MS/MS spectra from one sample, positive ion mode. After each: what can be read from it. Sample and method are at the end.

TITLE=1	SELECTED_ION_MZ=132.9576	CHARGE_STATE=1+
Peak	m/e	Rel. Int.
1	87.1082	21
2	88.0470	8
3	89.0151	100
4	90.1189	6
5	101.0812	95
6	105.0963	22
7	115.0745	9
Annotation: Likely inorganic or metal-containing ion. A better scan would help confirm this. Confidence 0.69. Retention time: 552 s.

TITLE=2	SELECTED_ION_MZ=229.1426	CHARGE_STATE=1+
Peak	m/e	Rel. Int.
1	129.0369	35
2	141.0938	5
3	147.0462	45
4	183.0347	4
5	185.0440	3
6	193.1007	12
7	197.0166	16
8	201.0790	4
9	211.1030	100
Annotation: Tentative composition C12H21O4+. A better scan would help confirm this. Some main peaks are unassigned, so the spectrum may be mixed. Retention time: 556 s.

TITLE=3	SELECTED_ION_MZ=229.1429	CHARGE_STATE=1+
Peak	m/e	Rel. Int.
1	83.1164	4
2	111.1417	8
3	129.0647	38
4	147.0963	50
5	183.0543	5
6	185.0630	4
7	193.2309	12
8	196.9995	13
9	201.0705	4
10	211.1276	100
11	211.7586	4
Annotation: Tentative composition C12H21O4+. A better scan would help confirm this. Some main peaks are unassigned, so the spectrum may be mixed. Retention time: 561 s.

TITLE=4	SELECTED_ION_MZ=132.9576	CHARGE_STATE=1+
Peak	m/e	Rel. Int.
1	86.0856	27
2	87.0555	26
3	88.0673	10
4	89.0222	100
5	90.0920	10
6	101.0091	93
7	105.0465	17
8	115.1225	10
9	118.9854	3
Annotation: Likely inorganic or metal-containing ion. A better scan would help confirm this. Confidence 0.71. Retention time: 551 s.

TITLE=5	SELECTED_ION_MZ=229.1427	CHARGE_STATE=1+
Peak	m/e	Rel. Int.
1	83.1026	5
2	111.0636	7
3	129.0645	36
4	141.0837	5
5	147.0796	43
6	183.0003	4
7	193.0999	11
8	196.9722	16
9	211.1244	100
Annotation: Tentative composition C12H21O4+. A better scan would help confirm this. Some main peaks are unassigned, so the spectrum may be mixed. Retention time: 555 s.

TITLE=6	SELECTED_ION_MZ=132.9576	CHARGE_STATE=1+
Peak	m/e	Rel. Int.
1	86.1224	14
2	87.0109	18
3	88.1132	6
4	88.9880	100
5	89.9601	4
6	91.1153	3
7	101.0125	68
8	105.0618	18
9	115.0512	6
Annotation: Likely inorganic or metal-containing ion. A better scan would help confirm this. Confidence 0.70. Retention time: 553 s.

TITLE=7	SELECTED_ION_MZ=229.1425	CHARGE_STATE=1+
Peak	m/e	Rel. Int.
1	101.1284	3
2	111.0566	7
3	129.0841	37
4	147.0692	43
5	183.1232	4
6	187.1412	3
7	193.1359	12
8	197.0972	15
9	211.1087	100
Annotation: Tentative composition C12H21O4+. A better scan would help confirm this. Some main peaks are unassigned, so the spectrum may be mixed. Retention time: 553 s.

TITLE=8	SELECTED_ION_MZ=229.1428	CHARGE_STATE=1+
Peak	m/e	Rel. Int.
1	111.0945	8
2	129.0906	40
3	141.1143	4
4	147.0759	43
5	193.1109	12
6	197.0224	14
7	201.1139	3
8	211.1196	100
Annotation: Tentative composition C12H21O4+. A better scan would help confirm this. Some main peaks are unassigned, so the spectrum may be mixed. Retention time: 562 s.

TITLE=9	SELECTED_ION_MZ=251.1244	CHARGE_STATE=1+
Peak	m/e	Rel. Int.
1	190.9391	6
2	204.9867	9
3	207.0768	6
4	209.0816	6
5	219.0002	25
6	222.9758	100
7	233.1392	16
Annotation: Ion formula C12H20NaO4+; adduct and structure open. Another ion of the same compound would help confirm this. Some main peaks are unassigned, so the spectrum may be mixed. Retention time: 554 s.

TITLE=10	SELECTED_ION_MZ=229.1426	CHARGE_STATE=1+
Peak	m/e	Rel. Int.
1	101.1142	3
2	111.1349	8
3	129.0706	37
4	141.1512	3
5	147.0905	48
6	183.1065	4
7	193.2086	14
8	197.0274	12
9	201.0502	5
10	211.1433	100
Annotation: Tentative composition C12H21O4+. A better scan would help confirm this. Some main peaks are unassigned, so the spectrum may be mixed. Retention time: 554 s.

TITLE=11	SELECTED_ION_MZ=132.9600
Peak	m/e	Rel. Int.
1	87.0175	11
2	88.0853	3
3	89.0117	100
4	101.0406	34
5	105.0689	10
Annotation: Likely inorganic or metal-containing ion. A better scan would help confirm this. Confidence 0.78. Retention time: 555 s.

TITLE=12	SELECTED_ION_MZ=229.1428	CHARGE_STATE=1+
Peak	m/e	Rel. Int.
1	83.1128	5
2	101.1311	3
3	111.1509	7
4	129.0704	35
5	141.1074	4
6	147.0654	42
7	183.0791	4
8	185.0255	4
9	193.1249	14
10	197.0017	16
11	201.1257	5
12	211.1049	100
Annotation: Tentative composition C12H21O4+. A better scan would help confirm this. Some main peaks are unassigned, so the spectrum may be mixed. Retention time: 558 s.

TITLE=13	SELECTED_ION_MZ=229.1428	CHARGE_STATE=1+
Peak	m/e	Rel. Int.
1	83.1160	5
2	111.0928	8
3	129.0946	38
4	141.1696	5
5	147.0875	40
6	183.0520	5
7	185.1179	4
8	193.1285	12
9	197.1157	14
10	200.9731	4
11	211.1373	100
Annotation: Tentative composition C12H21O4+. Some main peaks are unassigned, so the spectrum may be mixed. Retention time: 560 s.

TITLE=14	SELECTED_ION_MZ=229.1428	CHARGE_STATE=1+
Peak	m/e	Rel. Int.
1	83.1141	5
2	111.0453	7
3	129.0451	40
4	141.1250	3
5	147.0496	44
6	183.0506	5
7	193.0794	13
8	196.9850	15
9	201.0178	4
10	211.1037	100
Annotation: Tentative composition C12H21O4+. A better scan would help confirm this. Some main peaks are unassigned, so the spectrum may be mixed. Retention time: 559 s.

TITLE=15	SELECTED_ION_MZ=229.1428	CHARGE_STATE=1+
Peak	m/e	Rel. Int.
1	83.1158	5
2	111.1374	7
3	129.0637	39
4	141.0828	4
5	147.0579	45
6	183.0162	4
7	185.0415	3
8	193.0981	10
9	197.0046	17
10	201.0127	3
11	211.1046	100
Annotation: Ion formula C12H21O4+; adduct and structure open. A better scan would help confirm this. Some main peaks are unassigned, so the spectrum may be mixed. Retention time: 557 s.

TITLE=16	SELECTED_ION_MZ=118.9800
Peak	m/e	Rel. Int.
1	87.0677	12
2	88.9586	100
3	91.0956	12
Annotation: Likely inorganic or metal-containing ion. A better scan would help confirm this. Confidence 0.78. Retention time: 552 s.

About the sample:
Species: Homo sapiens
MS platform: LTQ Orbitrap Velos (Thermo Scientific)
Study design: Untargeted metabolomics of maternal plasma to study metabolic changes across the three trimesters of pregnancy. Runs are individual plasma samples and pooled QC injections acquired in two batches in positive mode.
Material: maternal plasma
Project: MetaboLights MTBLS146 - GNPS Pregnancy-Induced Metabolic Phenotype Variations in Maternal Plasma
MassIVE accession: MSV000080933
